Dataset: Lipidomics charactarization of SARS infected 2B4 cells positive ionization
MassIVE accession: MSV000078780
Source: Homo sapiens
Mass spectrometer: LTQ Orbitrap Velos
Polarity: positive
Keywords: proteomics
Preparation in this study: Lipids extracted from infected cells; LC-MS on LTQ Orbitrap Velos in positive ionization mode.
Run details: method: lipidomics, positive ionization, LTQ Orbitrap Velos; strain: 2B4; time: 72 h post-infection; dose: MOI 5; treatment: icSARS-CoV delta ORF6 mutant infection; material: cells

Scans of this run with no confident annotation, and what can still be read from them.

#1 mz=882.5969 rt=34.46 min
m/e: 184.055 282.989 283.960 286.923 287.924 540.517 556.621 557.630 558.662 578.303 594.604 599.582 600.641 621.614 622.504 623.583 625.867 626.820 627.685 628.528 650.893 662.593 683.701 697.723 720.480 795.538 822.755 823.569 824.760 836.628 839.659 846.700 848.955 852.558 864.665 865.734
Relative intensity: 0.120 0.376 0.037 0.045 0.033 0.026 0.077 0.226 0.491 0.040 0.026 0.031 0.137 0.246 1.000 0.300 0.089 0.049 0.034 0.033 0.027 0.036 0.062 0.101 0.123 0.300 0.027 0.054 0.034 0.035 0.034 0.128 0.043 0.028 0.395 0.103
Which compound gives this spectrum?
Tentative composition C45H89NO13P+. Another ion of the same compound would help confirm this.

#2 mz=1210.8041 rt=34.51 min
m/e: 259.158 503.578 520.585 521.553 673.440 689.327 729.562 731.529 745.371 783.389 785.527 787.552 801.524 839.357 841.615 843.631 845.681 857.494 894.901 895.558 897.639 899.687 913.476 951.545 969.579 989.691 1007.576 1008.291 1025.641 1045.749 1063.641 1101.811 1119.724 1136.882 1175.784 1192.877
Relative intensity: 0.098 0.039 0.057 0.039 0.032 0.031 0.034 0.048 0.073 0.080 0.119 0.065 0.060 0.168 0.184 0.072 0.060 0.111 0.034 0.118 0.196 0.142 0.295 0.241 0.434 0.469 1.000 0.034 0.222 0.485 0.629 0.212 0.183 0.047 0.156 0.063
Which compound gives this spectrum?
Tentative composition C61H109N11NaO12+. Likely class: Peptidomimetics.
Annotated peaks: 783.389 C31H56N10NaO12+ | 951.545 C47H76N8NaO11+ | 969.579 C49H82N6NaO12+
Possible structures for C61H109N11O12 [M+Na]+ (probability): Cyclosporin B, CC=CCC(C)C(O)C1C(=O)NC(C)C(=O)N(C)CC(=O)N(C)C(CC(C)C)C(=O)NC(C(C)C)C(=O)N(C)C(CC(C)C)C(=O)NC(C)C(=O)NC(C)C(=O)N(C)C(CC(C)C)C(=O)N(C)C(CC(C)C)C(=O)N(C)C(C(C)C)C(=O)N1C (7%) | Cyclosporin E, CC=CCC(C)C(O)C1C(=O)NC(CC)C(=O)N(C)CC(=O)N(C)C(CC(C)C)C(=O)NC(C(C)C)C(=O)N(C)C(CC(C)C)C(=O)NC(C)C(=O)NC(C)C(=O)N(C)C(CC(C)C)C(=O)N(C)C(CC(C)C)C(=O)NC(C(C)C)C(=O)N1C (6%) | cyclosporin A metabolite M21, CC=CCC(C)C(O)C1C(=O)NC(CC)C(=O)N(C)CC(=O)NC(CC(C)C)C(=O)NC(C(C)C)C(=O)N(C)C(CC(C)C)C(=O)NC(C)C(=O)NC(C)C(=O)N(C)C(CC(C)C)C(=O)N(C)C(CC(C)C)C(=O)N(C)C(C(C)C)C(=O)N1C (4%) | something else (83%)

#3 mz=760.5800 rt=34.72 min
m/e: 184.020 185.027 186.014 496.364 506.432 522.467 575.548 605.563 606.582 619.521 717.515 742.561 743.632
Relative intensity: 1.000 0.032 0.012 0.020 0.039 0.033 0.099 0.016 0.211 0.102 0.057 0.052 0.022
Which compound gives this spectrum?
Tentative composition C42H83NO8P+. This scan alone may not settle the call.

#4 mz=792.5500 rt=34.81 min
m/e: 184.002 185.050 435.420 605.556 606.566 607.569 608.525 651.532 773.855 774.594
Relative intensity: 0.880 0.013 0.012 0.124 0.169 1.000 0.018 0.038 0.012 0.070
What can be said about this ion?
Tentative composition C45H79NO8P+. This scan alone may not settle the call.

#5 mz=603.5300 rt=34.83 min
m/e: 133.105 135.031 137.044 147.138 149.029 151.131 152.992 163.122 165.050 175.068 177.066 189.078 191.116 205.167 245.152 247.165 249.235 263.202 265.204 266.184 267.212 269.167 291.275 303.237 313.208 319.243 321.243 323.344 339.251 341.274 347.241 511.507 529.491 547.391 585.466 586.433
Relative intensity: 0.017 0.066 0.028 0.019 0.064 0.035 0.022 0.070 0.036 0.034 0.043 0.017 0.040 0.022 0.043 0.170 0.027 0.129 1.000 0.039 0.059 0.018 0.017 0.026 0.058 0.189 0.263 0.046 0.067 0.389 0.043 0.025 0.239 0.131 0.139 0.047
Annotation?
Ion formula C39H71O4+; adduct and structure open. This scan alone may not settle the call.

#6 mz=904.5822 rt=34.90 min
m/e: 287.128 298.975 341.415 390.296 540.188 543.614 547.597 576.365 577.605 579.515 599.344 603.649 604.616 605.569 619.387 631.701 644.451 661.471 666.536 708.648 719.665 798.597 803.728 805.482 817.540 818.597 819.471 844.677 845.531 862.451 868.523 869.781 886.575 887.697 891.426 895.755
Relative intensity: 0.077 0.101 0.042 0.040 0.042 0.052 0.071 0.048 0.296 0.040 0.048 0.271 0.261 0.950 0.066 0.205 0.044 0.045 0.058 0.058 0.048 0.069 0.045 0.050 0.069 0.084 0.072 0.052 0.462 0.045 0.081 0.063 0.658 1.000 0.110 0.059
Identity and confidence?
Tentative composition C47H87NO13P+. This scan alone may not settle the call.

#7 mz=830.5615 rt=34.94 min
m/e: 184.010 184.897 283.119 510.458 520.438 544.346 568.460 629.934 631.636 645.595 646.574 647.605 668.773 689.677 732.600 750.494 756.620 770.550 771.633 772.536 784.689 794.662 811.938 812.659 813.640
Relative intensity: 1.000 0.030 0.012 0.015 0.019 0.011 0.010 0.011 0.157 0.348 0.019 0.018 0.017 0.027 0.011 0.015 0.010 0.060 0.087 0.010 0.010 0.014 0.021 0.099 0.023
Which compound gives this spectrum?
Tentative composition C48H81NO8P+.

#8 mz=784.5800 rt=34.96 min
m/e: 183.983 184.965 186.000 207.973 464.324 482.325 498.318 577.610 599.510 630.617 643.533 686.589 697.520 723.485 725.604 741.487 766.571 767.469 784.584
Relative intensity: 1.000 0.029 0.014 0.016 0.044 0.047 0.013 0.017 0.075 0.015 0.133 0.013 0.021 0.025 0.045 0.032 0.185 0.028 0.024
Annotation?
Tentative composition C44H83NO8P+. This scan alone may not settle the call. Much of the strong signal is not assigned to this ion.

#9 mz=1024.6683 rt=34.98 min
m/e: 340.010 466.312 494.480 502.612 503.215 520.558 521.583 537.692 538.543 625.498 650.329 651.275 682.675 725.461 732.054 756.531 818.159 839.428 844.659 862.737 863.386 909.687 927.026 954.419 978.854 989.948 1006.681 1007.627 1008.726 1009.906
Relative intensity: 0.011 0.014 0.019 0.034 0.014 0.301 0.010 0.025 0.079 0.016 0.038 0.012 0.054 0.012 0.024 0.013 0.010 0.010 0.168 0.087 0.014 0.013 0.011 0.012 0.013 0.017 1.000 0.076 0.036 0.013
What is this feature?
Tentative composition C52H98NO18+. This scan alone may not settle the call. Much of the strong signal is not assigned to this ion.

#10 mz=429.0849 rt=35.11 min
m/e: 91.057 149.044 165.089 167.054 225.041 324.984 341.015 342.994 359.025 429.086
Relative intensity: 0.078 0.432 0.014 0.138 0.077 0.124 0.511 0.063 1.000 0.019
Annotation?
Reads as siloxane background ion.

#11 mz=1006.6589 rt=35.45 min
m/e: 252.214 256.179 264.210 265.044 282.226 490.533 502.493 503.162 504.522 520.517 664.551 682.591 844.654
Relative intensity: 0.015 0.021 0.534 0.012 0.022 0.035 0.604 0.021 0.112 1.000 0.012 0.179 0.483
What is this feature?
Ion formula C52H96NO17+; adduct and structure open. This scan alone may not settle the call.

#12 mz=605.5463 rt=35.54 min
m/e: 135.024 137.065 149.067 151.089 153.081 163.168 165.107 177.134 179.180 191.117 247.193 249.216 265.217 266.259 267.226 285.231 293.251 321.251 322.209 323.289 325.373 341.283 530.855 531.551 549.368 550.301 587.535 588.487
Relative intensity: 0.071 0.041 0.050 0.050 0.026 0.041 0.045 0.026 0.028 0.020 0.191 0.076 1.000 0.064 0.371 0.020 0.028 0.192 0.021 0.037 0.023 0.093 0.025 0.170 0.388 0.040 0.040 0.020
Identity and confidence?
Tentative composition C39H73O4+. This scan alone may not settle the call.

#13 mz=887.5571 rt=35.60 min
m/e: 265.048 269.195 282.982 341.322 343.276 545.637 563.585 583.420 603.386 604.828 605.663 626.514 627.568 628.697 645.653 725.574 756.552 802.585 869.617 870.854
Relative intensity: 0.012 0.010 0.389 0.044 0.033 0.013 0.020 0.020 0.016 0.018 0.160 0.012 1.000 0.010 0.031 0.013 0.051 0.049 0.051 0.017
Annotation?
Likely formula C45H85O13P ([M+Na]+, ion C45H85NaO13P+). Likely class: Glycerophospholipids. This scan alone may not settle the call.
Annotated peaks: 627.568 C42H75O3+

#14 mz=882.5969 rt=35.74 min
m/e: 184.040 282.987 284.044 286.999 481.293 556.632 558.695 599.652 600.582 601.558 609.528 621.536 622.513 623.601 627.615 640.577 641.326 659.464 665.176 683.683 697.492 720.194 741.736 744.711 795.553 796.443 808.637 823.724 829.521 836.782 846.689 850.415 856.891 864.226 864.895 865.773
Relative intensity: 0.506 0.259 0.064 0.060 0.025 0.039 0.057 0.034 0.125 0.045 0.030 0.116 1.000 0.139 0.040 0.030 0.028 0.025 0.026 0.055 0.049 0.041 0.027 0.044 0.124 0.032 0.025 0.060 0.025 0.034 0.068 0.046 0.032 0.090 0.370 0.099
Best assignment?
Tentative composition C52H85NO8P+. This scan alone may not settle the call.

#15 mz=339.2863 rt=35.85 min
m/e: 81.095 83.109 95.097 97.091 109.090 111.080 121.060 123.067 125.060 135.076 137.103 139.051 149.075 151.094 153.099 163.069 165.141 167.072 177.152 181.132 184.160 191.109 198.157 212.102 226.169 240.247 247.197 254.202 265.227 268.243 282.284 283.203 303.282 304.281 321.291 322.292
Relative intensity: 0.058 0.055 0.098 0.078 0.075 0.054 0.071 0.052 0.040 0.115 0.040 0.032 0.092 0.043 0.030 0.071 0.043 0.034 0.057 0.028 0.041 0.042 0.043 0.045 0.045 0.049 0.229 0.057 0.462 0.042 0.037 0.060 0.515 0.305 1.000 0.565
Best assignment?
Ion formula C21H39O3+; adduct and structure open. This scan alone may not settle the call. Much of the strong signal is not assigned to this ion.

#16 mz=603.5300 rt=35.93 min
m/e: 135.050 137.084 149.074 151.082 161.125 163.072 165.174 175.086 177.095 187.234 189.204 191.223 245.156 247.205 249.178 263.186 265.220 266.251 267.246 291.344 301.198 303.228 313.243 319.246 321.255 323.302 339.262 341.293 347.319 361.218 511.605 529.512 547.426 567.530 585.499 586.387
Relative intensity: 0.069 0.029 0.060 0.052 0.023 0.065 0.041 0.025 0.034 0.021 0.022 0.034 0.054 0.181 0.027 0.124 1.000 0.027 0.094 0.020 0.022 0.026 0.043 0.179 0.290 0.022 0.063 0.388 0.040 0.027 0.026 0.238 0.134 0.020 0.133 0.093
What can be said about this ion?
Tentative composition C39H71O4+.
